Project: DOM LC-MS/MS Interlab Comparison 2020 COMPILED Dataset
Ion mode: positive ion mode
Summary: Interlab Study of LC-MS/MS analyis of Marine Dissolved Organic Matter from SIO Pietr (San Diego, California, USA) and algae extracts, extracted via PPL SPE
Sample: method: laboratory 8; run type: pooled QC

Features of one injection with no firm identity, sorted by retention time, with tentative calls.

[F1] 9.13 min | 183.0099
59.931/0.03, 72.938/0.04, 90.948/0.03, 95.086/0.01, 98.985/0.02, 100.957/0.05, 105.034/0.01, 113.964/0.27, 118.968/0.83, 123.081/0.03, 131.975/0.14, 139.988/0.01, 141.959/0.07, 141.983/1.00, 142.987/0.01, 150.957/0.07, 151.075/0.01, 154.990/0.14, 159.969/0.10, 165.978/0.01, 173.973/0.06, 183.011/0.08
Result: Reads as inorganic or metal-containing ion.

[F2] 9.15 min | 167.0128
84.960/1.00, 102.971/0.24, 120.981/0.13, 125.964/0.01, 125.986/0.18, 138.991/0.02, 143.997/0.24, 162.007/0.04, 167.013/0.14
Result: Reads as inorganic or metal-containing ion.

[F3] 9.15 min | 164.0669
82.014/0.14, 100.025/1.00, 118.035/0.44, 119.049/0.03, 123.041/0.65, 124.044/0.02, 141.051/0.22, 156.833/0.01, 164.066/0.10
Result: Probably not a sample metabolite as such: magnesium adduct ion, MgC6H10N3O+.

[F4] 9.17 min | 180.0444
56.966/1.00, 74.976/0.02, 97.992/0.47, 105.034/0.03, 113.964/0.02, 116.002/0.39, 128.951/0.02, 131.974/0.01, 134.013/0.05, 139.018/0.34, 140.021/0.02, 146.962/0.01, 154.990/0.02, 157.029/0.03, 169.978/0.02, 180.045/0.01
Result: Probably not a sample metabolite as such: calcium adduct ion, CaC6H10N3O+.

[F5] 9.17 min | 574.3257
57.071/0.09 (C4H9+), 71.086/0.10 (C5H11+), 81.071/0.06 (C6H9+), 83.086/0.05 (C6H11+), 84.950/0.03, 85.102/0.04 (C6H13+), 95.086/0.07 (C7H11+), 97.102/0.04 (C7H13+), 109.101/0.09 (C8H13+), 112.113/0.04, 123.117/0.05 (C9H15+), 154.981/0.03, 167.849/0.04, 215.114/1.00, 239.237/0.17 (C16H31O+), 301.704/0.09, 313.274/0.69 (C19H37O3+), 331.284/0.15 (C19H39O4+), 369.684/0.04, 450.266/0.04, 518.273/0.05
Result: Ion formula probably C25H52NO11S+.

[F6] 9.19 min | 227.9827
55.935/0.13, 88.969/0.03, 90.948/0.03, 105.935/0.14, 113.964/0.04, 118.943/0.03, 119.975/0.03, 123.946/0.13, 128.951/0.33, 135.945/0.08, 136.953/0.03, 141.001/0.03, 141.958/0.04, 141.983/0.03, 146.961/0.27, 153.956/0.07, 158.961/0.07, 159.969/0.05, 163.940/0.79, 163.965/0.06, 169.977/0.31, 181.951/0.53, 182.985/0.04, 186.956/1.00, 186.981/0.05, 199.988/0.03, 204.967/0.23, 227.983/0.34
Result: Reads as inorganic or metal-containing ion.

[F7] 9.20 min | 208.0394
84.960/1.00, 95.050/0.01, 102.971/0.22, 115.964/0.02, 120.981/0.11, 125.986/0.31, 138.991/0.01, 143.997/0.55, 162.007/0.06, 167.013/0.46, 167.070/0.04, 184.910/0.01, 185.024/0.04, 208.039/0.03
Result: Probably not a sample metabolite as such: calcium adduct ion, CaC7H10N3O2+.

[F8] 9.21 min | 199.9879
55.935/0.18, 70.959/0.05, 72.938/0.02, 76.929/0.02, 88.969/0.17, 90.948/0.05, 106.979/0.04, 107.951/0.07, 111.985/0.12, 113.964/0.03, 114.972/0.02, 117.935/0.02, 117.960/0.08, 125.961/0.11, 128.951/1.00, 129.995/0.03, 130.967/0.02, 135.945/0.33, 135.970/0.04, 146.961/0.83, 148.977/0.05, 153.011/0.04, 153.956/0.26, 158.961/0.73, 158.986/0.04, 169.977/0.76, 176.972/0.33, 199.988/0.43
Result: Reads as inorganic or metal-containing ion.

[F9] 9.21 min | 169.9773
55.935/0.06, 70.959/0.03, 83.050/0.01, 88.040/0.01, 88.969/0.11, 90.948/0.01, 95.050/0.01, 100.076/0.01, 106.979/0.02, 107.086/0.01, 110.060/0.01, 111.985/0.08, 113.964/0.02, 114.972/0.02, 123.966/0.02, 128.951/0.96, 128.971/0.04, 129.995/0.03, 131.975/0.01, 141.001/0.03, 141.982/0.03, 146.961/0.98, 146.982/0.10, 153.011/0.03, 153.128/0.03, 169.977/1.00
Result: Reads as inorganic or metal-containing ion.

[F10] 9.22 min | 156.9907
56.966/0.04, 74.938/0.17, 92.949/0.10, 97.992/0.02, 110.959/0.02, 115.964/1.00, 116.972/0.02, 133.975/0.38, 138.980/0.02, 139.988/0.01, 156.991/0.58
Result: Reads as inorganic or metal-containing ion.

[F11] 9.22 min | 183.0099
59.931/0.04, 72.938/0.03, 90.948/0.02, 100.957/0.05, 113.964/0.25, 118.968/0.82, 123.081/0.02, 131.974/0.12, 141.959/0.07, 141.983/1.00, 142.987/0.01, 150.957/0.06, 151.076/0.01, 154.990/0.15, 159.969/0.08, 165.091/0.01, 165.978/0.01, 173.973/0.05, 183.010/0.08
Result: Reads as inorganic or metal-containing ion.

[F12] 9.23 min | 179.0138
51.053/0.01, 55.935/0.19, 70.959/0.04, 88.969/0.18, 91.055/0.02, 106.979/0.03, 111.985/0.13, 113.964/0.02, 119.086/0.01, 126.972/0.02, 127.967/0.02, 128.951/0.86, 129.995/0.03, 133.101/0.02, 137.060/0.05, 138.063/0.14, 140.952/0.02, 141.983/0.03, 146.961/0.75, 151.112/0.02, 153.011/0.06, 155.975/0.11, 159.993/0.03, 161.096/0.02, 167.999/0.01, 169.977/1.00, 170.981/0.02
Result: Reads as inorganic or metal-containing ion.

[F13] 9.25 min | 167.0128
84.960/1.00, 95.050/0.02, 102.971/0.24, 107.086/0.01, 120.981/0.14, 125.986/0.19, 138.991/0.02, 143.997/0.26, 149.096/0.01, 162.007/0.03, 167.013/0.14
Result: Reads as inorganic or metal-containing ion.

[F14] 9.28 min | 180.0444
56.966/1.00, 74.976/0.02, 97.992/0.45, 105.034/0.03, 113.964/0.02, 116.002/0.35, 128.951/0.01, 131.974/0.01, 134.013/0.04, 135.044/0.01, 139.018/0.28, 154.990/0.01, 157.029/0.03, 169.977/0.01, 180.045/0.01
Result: Probably not a sample metabolite as such: calcium adduct ion, CaC6H10N3O+.

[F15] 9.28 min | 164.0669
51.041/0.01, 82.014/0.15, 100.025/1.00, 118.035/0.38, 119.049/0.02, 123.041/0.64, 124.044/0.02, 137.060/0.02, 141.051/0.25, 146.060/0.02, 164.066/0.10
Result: Probably not a sample metabolite as such: magnesium adduct ion, MgC6H10N3O+.

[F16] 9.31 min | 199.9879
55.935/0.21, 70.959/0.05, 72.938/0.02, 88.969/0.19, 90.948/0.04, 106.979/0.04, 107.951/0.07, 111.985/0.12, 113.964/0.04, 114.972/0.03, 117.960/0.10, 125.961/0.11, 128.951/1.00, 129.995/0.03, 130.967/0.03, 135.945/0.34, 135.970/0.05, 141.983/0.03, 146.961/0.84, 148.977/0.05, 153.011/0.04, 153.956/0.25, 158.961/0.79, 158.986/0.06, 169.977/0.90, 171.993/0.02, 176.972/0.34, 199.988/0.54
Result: Reads as inorganic or metal-containing ion.

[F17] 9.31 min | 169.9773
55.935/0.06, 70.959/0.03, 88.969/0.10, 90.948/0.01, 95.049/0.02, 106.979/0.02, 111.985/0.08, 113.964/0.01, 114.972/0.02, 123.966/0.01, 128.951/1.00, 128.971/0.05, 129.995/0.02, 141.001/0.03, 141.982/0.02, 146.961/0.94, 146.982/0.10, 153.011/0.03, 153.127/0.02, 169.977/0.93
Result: Reads as inorganic or metal-containing ion.

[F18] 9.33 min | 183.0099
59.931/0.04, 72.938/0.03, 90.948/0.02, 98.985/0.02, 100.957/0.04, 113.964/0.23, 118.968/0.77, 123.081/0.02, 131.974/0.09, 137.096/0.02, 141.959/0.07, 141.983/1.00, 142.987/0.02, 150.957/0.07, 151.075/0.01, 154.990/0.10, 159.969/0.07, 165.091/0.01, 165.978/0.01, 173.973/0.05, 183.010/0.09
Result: Reads as inorganic or metal-containing ion.

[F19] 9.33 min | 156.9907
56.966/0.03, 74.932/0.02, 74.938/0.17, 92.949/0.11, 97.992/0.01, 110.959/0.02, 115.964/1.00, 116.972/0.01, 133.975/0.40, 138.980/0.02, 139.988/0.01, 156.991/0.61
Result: Reads as inorganic or metal-containing ion.
